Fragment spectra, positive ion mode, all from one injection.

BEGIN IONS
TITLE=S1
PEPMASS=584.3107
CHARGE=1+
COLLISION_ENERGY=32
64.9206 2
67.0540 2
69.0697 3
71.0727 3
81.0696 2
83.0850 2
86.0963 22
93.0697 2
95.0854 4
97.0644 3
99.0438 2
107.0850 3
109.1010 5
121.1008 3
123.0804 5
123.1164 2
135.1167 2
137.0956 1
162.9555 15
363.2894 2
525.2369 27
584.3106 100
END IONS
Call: A weak lead: LPC 20:3, C28H52NO7P, [M+K]+. This ion alone may not settle the call. Elutes at 283 s.
Peak formulas, by exact mass: 67.0540 = C5H7+; 69.0697 = C5H9+; 81.0696 = C6H9+; 83.0850 = C6H11+; 86.0963 = C5H12N+; 93.0697 = C7H9+; 95.0854 = C7H11+; 97.0644 = C6H9O+; 99.0438 = C5H7O2+; 107.0850 = C8H11+; 109.1010 = C8H13+; 135.1167 = C10H15+; 137.0956 = C9H13O+; 162.9555 = C2H5KO4P+; 363.2894 = C23H39O3+; 525.2369 = C25H43KO7P+ loss of C3H9N; 584.3106 = C28H52KNO7P+ precursor

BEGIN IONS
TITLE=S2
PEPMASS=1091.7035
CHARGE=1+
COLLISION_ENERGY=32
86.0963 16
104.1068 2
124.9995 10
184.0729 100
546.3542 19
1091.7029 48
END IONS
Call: Likely the lipid LPC 20:3 (C28H52NO7P, [2M+H]+). This ion alone may not settle the call. Elutes at 283 s.
Peak formulas, by exact mass: 86.0963 = C5H12N+; 124.9995 = C2H6O4P+; 184.0729 = C5H15NO4P+; 1091.7029 = C56H105N2O14P2+ precursor

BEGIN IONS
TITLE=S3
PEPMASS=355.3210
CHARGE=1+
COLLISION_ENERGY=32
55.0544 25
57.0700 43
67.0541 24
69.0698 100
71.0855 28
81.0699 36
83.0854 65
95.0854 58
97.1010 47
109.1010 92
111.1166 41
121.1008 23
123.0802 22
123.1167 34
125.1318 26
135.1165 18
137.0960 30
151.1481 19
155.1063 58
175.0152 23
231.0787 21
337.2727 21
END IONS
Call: Likely formula C22H42O3 ([M+H]+, ion C22H43O3+). The spectrum may be mixed. Elutes at 288 s.
Peak formulas, by exact mass: 55.0544 = C4H7+; 57.0700 = C4H9+; 67.0541 = C5H7+; 69.0698 = C5H9+; 71.0855 = C5H11+; 81.0699 = C6H9+; 83.0854 = C6H11+; 95.0854 = C7H11+; 97.1010 = C7H13+; 109.1010 = C8H13+; 111.1166 = C8H15+; 125.1318 = C9H17+; 135.1165 = C10H15+; 137.0960 = C9H13O+; 151.1481 = C11H19+; 155.1063 = C9H15O2+

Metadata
Sample origin: Mus musculus
Mass spectrometer: Thermo Q Exactive HF hybrid Orbitrap
Material: liver
Medium: standard chow diet
Dataset: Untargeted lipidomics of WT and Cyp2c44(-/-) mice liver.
